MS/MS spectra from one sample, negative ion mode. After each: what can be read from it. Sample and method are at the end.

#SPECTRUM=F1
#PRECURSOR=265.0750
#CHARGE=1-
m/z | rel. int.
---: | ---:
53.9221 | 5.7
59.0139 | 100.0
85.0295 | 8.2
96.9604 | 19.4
Ion C10H17O6S-, likely [M-H]- of C10H18O6S; structure open. A better scan would help confirm this. It comes off at 3.3 min. Collision energy 77.

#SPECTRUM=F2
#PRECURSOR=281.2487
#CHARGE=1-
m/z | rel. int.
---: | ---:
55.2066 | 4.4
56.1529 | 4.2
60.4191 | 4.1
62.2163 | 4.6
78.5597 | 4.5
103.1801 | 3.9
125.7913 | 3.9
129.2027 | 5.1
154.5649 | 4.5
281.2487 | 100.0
Ion formula C18H33O2-; adduct and structure open. A better scan would help confirm this. It comes off at 3.3 min. Collision energy 77.

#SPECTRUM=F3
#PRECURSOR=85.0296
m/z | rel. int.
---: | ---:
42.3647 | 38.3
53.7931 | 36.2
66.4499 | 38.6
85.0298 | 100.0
Ion formula probably C4H5O2-. A better scan would help confirm this. Much of the strong signal is not assigned to this ion. It comes off at 3.3 min. Collision energy 77.

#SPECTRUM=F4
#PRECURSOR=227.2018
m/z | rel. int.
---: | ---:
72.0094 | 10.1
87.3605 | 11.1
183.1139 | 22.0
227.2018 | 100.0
Ion formula C14H27O2-; adduct and structure open. A better scan would help confirm this. It comes off at 3.3 min. Collision energy 77.

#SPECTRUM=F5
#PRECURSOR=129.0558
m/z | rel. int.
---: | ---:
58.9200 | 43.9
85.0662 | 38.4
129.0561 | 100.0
Losses from the precursor: CO2 to 85.0662. Ion formula C6H9O3-; adduct and structure open. A better scan would help confirm this. It comes off at 3.2 min. Collision energy 77.

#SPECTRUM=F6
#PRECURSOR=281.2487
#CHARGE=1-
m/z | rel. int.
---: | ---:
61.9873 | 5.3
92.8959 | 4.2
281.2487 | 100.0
Ion formula probably C18H33O2-. Possibly formed in the source. It comes off at 3.2 min. Collision energy 77.

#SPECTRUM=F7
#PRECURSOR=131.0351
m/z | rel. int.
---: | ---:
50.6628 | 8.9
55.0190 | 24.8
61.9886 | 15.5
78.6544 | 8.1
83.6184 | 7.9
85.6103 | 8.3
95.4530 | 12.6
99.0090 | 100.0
Losses from the precursor: CH4O to 99.0090. Ion formula C5H7O4-; adduct and structure open. It comes off at 3.3 min. Collision energy 77.

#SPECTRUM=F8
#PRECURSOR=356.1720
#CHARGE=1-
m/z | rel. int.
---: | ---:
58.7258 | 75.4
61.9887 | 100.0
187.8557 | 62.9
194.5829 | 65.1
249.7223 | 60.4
Ion formula probably C17H26NO7-. A better scan would help confirm this. Much of the strong signal is not assigned to this ion. It comes off at 3.3 min. Collision energy 77.

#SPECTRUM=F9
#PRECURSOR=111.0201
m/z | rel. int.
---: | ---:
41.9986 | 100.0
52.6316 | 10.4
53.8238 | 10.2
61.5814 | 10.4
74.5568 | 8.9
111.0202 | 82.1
Ion formula C4H3N2O2-; adduct and structure open. A better scan would help confirm this. It comes off at 3.3 min. Collision energy 77.

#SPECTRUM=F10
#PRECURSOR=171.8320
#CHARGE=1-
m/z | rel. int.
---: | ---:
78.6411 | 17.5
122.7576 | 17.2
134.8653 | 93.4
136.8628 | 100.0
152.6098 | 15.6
Reads as inorganic or metal-containing ion. A better scan would help confirm this. It comes off at 3.2 min. Collision energy 77.

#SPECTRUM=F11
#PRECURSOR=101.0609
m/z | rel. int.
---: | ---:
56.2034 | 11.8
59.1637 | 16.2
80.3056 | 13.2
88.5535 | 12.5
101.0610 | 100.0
Ion formula C5H9O2-; adduct and structure open. A better scan would help confirm this. It comes off at 3.3 min. Collision energy 77.

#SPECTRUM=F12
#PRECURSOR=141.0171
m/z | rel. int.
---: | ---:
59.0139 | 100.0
Ion formula probably C4H6NaO4-. Another ion of the same compound would help confirm this. It comes off at 3.3 min. Collision energy 77.

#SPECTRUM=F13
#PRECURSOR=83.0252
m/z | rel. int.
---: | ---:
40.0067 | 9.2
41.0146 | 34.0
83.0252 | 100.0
Losses from the precursor: C2H2O to 41.0146. Ion C3H3N2O-, likely [M-H]- of C3H4N2O; structure open. It comes off at 3.3 min. Collision energy 77.
Chance of each structure for C3H4N2O [M-H]-: 45% N-cyanoacetamide, CC(=O)NC#N | 55% other

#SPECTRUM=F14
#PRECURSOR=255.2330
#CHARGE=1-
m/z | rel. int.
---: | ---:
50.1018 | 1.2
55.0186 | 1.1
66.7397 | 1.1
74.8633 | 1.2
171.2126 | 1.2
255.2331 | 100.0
Ion formula C16H31O2-; adduct and structure open. A better scan would help confirm this. It comes off at 3.3 min. Collision energy 77.

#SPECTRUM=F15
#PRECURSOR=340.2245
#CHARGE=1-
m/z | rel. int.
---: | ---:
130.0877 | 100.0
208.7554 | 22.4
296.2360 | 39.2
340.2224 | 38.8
Ion C17H30N3O4-, likely [M-H]- of C17H31N3O4; structure open. It comes off at 3.3 min. Collision energy 77.
Chance of each structure for C17H31N3O4 [M-H]-: 28% CC(C)CC(NC(=O)C1CCN(C(=O)C(N)C(C)C)CC1)C(=O)O | 12% CCC(C)C(NC(=O)C1CCC(CNC(=O)C(C)N)CC1)C(=O)O | 9% diprotin A, CCC(C)C(N)C(=O)N1CCCC1C(=O)NC(C(=O)O)C(C)CC | 6% CC(C)CC(NC(=O)C1CCC(CNC(=O)C(C)N)CC1)C(=O)O | 4% Pro-Ile-Ile, CCC(C)C(NC(=O)C(NC(=O)C1CCCN1)C(C)CC)C(=O)O | 41% other

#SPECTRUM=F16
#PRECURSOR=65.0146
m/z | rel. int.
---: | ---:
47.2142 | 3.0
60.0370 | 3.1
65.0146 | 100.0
Ion formula probably C3HN2-. A better scan would help confirm this. It comes off at 3.3 min. Collision energy 77.

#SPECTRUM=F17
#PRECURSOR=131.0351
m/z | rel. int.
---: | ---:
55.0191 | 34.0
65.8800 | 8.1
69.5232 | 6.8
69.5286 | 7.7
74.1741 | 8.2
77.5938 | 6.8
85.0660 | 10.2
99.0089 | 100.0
Losses from the precursor: CH4O to 99.0089. Ion formula C5H7O4-; adduct and structure open. It comes off at 3.3 min. Collision energy 77.

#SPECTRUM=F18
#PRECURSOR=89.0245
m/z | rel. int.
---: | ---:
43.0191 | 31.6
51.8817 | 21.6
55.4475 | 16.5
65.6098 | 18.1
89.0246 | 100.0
Losses from the precursor: CH2O2 to 43.0191. Ion formula C3H5O3-; adduct and structure open. A better scan would help confirm this. It comes off at 3.3 min. Collision energy 77.

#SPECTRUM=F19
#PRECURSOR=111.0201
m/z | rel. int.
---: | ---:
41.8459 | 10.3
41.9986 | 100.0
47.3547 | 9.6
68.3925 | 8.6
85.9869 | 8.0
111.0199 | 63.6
Ion formula C4H3N2O2-; adduct and structure open. A better scan would help confirm this. It comes off at 3.3 min. Collision energy 77.

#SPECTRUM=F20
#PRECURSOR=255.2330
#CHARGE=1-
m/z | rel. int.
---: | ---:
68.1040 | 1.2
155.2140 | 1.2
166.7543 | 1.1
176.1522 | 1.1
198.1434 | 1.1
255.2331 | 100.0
Ion formula C16H31O2-; adduct and structure open. A better scan would help confirm this. It comes off at 3.2 min. Collision energy 77.

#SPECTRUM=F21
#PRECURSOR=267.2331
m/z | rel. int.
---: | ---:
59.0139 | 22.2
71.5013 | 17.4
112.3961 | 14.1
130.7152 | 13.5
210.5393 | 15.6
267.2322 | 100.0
Ion formula probably C17H31O2-. A better scan would help confirm this. It comes off at 3.3 min. Collision energy 77.

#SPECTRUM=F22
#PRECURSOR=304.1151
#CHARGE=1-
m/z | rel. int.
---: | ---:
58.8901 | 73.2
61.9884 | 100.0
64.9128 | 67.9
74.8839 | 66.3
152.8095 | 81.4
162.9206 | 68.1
Ion formula probably C11H18N3O7-. A better scan would help confirm this. Much of the strong signal is not assigned to this ion. It comes off at 3.3 min. Collision energy 77.

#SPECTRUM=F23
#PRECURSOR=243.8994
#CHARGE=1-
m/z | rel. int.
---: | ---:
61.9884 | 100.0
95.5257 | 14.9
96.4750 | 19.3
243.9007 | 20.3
Reads as inorganic or metal-containing ion. A better scan would help confirm this. It comes off at 3.2 min. Collision energy 77.

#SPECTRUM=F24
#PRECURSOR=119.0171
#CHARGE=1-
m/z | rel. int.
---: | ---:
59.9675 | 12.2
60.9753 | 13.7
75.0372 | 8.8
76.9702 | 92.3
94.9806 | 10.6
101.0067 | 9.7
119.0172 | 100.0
Losses from the precursor: H2O to 101.0067, C3H6 to 76.9702. Ion formula probably C4H7O2S-. Likely class: Sulfonyls. It comes off at 3.3 min. Collision energy 77.

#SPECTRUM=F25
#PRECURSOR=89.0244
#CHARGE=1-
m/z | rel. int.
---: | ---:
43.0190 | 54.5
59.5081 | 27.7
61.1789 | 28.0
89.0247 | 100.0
Losses from the precursor: CH2O2 to 43.0190. Ion formula C3H5O3-; adduct and structure open. A better scan would help confirm this. It comes off at 3.3 min. Collision energy 77.

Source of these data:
Organism: Escherichia coli
Instrument: Thermo Orbitrap Exploris 240
Preparation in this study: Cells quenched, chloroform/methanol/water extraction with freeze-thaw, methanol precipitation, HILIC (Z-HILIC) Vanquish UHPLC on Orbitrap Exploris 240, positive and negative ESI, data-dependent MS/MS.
Strain: clinical isolate
Material: bacterial cell pellet
Treatment: untreated growth control
Time: 0 h
Study: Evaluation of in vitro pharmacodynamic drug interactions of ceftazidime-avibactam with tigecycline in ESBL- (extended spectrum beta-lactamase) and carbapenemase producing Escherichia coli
